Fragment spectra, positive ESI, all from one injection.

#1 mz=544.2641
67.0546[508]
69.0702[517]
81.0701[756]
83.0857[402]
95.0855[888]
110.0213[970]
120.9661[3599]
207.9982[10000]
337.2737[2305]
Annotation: Probably LPS 18:2, C24H44NO9P, as [M+Na]+. It comes off at 348 s.
Annotated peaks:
- 67.0546 = C5H7+
- 69.0702 = C5H9+
- 81.0701 = C6H9+
- 83.0857 = C6H11+
- 95.0855 = C7H11+
- 110.0213 = C3H5NNaO2+
- 207.9982 = C3H8NNaO6P+
- 337.2737 = C21H37O3+

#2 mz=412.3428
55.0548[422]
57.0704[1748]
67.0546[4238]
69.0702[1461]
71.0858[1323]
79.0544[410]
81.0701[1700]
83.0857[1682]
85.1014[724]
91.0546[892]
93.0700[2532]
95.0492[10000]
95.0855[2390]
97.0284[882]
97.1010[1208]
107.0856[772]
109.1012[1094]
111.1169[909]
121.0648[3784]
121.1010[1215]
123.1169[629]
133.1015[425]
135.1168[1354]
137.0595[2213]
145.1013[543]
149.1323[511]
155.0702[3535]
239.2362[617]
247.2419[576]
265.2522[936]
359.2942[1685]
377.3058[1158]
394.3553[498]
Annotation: Tentative composition C24H46NO4+. It comes off at 495 s.
Annotated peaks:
- 55.0548 = C4H7+
- 57.0704 = C4H9+
- 67.0546 = C5H7+
- 69.0702 = C5H9+
- 71.0858 = C5H11+
- 79.0544 = C6H7+
- 81.0701 = C6H9+
- 83.0857 = C6H11+
- 85.1014 = C6H13+
- 91.0546 = C7H7+
- 93.0700 = C7H9+
- 95.0492 = C6H7O+
- 95.0855 = C7H11+
- 97.0284 = C5H5O2+
- 97.1010 = C7H13+
- 107.0856 = C8H11+
- 109.1012 = C8H13+
- 111.1169 = C8H15+
- 121.0648 = C8H9O+
- 137.0595 = C8H9O2+
- 149.1323 = C11H17+
- 155.0702 = C8H11O3+
- 239.2362 = C16H31O+ (C8H15NO3 lost)
- 247.2419 = C18H31+ (C6H15NO4 lost)
- 265.2522 = C18H33O+ (C6H13NO3 lost)
- 359.2942 = C24H39O2+ (2 H2O + NH3 lost)
- 377.3058 = C24H41O3+ (H2O + NH3 lost)

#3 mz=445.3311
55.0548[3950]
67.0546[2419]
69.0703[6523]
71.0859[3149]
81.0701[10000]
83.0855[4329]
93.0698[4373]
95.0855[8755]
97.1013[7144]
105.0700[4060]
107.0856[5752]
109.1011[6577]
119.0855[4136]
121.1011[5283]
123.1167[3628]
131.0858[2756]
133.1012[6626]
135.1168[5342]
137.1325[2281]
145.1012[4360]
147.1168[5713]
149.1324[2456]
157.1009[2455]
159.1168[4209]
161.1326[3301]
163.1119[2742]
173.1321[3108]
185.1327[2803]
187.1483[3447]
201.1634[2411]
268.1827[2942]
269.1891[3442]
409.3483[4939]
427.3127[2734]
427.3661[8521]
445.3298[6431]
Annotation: C28H45O4+; most likely C28H44O4 as [M+H]+. No structure assigned. It comes off at 354 s.
Annotated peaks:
- 55.0548 = C4H7+
- 67.0546 = C5H7+
- 69.0703 = C5H9+
- 71.0859 = C5H11+
- 81.0701 = C6H9+
- 83.0855 = C6H11+
- 93.0698 = C7H9+
- 95.0855 = C7H11+
- 97.1013 = C7H13+
- 105.0700 = C8H9+
- 107.0856 = C8H11+
- 109.1011 = C8H13+
- 119.0855 = C9H11+
- 137.1325 = C10H17+
- 149.1324 = C11H17+
- 157.1009 = C12H13+
- 163.1119 = C11H15O+
- 173.1321 = C13H17+
- 185.1327 = C14H17+
- 187.1483 = C14H19+
- 201.1634 = C15H21+
- 268.1827 = C19H24O+•
- 269.1891 = C19H25O+ (C9H20O3 lost)
- 445.3298 = precursor

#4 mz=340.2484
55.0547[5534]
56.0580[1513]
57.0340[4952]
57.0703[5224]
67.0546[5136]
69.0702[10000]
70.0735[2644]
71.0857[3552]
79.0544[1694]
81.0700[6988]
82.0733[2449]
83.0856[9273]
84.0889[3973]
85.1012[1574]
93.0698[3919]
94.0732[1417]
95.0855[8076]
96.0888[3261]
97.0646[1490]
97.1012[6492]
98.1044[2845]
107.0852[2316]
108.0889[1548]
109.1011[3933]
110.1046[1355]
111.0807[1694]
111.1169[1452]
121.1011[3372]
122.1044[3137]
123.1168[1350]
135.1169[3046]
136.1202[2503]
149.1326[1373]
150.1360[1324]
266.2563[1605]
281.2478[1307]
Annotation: C19H34NO4+; most likely C19H30O4 as [M+NH4]+. No structure assigned. It comes off at 404 s.
Annotated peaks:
- 55.0547 = C4H7+
- 57.0340 = C3H5O+
- 57.0703 = C4H9+
- 67.0546 = C5H7+
- 69.0702 = C5H9+
- 71.0857 = C5H11+
- 79.0544 = C6H7+
- 81.0700 = C6H9+
- 83.0856 = C6H11+
- 85.1012 = C6H13+
- 93.0698 = C7H9+
- 95.0855 = C7H11+
- 97.0646 = C6H9O+
- 97.1012 = C7H13+
- 107.0852 = C8H11+
- 109.1011 = C8H13+
- 111.0807 = C7H11O+
- 111.1169 = C8H15+
- 149.1326 = C11H17+ (C8H17NO4 lost)
- 281.2478 = C18H33O2+ (CHNO2 lost)

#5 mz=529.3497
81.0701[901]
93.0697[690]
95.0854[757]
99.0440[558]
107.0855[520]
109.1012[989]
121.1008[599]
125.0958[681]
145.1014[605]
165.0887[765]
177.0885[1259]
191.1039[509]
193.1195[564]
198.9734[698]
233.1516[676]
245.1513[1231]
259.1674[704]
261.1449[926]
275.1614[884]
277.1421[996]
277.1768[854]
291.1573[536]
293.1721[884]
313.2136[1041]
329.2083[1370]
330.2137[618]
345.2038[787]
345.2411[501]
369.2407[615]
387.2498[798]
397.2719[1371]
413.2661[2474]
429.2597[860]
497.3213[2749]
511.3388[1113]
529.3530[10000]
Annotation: Tentative composition C30H50NaO6+. It comes off at 398 s.
Annotated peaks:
- 81.0701 = C6H9+
- 93.0697 = C7H9+
- 95.0854 = C7H11+
- 99.0440 = C5H7O2+
- 107.0855 = C8H11+
- 109.1012 = C8H13+
- 125.0958 = C8H13O+
- 165.0887 = C8H14NaO2+
- 177.0885 = C9H14NaO2+
- 191.1039 = C10H16NaO2+
- 193.1195 = C10H18NaO2+
- 233.1516 = C13H22NaO2+
- 245.1513 = C14H22NaO2+
- 259.1674 = C15H24NaO2+
- 275.1614 = C15H24NaO3+
- 277.1768 = C15H26NaO3+
- 291.1573 = C15H24NaO4+
- 293.1721 = C15H26NaO4+
- 313.2136 = C19H30NaO2+
- 329.2083 = C19H30NaO3+
- 345.2038 = C19H30NaO4+ (C11H20O2 lost)
- 345.2411 = C20H34NaO3+ (C10H16O3 lost)
- 369.2407 = C22H34NaO3+ (C8H16O3 lost)
- 387.2498 = C22H36NaO4+ (C8H14O2 lost)
- 397.2719 = C24H38NaO3+ (C6H12O3 lost)
- 413.2661 = C24H38NaO4+ (C6H12O2 lost)
- 511.3388 = C30H48NaO5+ (H2O lost)
- 529.3530 = precursor

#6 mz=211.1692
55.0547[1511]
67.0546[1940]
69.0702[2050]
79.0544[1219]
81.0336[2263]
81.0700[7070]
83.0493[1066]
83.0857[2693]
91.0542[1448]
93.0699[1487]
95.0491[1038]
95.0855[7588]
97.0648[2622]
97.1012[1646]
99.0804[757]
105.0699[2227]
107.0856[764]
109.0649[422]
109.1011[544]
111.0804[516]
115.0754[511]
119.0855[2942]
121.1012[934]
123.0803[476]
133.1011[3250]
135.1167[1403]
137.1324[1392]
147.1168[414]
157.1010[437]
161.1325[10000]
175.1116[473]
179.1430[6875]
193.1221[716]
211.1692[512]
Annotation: Tentatively the lipid FA 12:2 methyl ester (C13H22O2, [M+H]+). It comes off at 345 s.
Annotated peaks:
- 55.0547 = C4H7+ (C9H16O2 lost)
- 67.0546 = C5H7+ (C8H16O2 lost)
- 69.0702 = C5H9+ (C8H14O2 lost)
- 79.0544 = C6H7+ (C7H16O2 lost)
- 81.0336 = C5H5O+ (C8H18O lost)
- 81.0700 = C6H9+ (C7H14O2 lost)
- 83.0493 = C5H7O+ (C8H16O lost)
- 83.0857 = C6H11+ (C7H12O2 lost)
- 91.0542 = C7H7+ (C6H16O2 lost)
- 93.0699 = C7H9+ (C6H14O2 lost)
- 95.0491 = C6H7O+ (C7H16O lost)
- 95.0855 = C7H11+ (C6H12O2 lost)
- 97.0648 = C6H9O+ (C7H14O lost)
- 97.1012 = C7H13+ (C6H10O2 lost)
- 99.0804 = C6H11O+ (C7H12O lost)
- 105.0699 = C8H9+ (C5H14O2 lost)
- 107.0856 = C8H11+ (C5H12O2 lost)
- 109.0649 = C7H9O+ (C6H14O lost)
- 109.1011 = C8H13+ (C5H10O2 lost)
- 111.0804 = C7H11O+ (C6H12O lost)
- 115.0754 = C6H11O2+ (C7H12 lost)
- 123.0803 = C8H11O+ (C5H12O lost)
- 137.1324 = C10H17+ (C3H6O2 lost)
- 179.1430 = C12H19O+ (CH4O lost)
- 211.1692 = precursor

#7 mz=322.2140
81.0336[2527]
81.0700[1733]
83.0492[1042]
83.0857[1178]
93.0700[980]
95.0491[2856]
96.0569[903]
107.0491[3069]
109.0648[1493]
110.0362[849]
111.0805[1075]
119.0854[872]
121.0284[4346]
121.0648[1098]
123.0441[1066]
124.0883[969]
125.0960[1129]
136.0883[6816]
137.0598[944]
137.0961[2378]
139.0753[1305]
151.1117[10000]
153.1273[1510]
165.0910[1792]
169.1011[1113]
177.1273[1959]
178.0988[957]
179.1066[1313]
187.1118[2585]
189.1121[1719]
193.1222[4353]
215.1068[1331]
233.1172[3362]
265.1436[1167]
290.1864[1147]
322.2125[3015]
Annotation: Formula candidates: C15H33NO4P+, score 0.64. If C15H33NO4P+: main product ions: 177.1273 C12H17O+, 169.1011 C13H13+, 153.1273 C10H17O+, 151.1117 C10H15O+, 137.0961 C9H13O+, 125.0960 C8H13O+, 121.0648 C8H9O+, 119.0854 C9H11+, 111.0805 C7H11O+, 109.0648 C7H9O+, 107.0491 C7H7O+, 95.0491 C6H7O+, 93.0700 C7H9+, 83.0857 C6H11+, 83.0492 C5H7O+, 81.0700 C6H9+, 81.0336 C5H5O+. It comes off at 388 s.

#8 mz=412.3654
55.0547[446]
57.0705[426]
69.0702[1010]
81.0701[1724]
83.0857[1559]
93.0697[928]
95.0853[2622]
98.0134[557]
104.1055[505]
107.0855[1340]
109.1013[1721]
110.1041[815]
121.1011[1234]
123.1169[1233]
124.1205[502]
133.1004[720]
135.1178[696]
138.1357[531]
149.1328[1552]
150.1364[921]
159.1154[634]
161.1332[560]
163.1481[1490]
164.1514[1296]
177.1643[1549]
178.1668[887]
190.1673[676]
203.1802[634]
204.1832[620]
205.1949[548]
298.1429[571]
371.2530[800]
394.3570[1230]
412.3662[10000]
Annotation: The ion is C29H47O+. What was isolated is the M+1 isotope of that ion. It comes off at 508 s.

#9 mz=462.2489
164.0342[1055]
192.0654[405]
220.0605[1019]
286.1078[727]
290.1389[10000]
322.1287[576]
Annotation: Tentative composition C25H36NO7+. It comes off at 330 s.
Annotated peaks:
- 164.0342 = C8H6NO3+
- 192.0654 = C10H10NO3+
- 220.0605 = C11H10NO4+
- 286.1078 = C16H16NO4+ (C9H20O3 lost)
- 290.1389 = C16H20NO4+ (C9H16O3 lost)
- 322.1287 = C16H20NO6+ (C9H16O lost)

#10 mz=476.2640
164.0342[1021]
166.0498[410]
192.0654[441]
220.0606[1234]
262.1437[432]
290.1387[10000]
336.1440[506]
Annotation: Tentative composition C26H38NO7+. It comes off at 372 s.
Annotated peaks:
- 164.0342 = C8H6NO3+
- 166.0498 = C8H8NO3+
- 192.0654 = C10H10NO3+
- 220.0606 = C11H10NO4+
- 262.1437 = C15H20NO3+
- 290.1387 = C16H20NO4+ (C10H18O3 lost)
- 336.1440 = C17H22NO6+ (C9H16O lost)

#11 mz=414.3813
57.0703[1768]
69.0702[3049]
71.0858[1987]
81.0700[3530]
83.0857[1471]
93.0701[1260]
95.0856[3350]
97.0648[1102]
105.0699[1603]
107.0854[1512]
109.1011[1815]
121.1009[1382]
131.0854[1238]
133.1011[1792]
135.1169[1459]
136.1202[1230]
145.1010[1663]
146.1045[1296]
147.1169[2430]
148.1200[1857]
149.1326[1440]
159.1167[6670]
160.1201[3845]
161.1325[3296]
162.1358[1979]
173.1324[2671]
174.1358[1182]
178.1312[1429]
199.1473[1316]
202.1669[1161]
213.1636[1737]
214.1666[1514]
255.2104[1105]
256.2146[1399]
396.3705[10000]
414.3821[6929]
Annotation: The ion is C29H49O+. Likely class: Steroids and steroid derivatives. What was isolated is the M+1 isotope of that ion. It comes off at 549 s.

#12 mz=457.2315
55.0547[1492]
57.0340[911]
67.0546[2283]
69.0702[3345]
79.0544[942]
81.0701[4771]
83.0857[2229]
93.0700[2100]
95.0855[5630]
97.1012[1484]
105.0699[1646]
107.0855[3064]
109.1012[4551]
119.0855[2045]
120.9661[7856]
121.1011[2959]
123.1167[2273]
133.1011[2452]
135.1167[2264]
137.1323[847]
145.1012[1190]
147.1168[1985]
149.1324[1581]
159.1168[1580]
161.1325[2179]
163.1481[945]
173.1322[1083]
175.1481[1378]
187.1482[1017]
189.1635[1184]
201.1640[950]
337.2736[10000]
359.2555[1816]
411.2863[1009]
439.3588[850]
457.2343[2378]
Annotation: The ion is C21H39NaO7P+. Likely class: Glycerophospholipids. It comes off at 377 s.
Annotated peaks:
- 55.0547 = C4H7+
- 57.0340 = C3H5O+
- 67.0546 = C5H7+
- 69.0702 = C5H9+
- 79.0544 = C6H7+
- 81.0701 = C6H9+
- 83.0857 = C6H11+
- 93.0700 = C7H9+
- 95.0855 = C7H11+
- 97.1012 = C7H13+
- 105.0699 = C8H9+
- 107.0855 = C8H11+
- 109.1012 = C8H13+
- 119.0855 = C9H11+
- 137.1323 = C10H17+
- 149.1324 = C11H17+
- 163.1481 = C12H19+
- 173.1322 = C13H17+
- 175.1481 = C13H19+
- 187.1482 = C14H19+
- 189.1635 = C14H21+
- 201.1640 = C15H21+
- 359.2555 = C21H36NaO3+ (H3PO4 lost)
- 457.2343 = precursor

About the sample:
Source given for the study: environmental samples
Acquired on: Q Exactive
Sample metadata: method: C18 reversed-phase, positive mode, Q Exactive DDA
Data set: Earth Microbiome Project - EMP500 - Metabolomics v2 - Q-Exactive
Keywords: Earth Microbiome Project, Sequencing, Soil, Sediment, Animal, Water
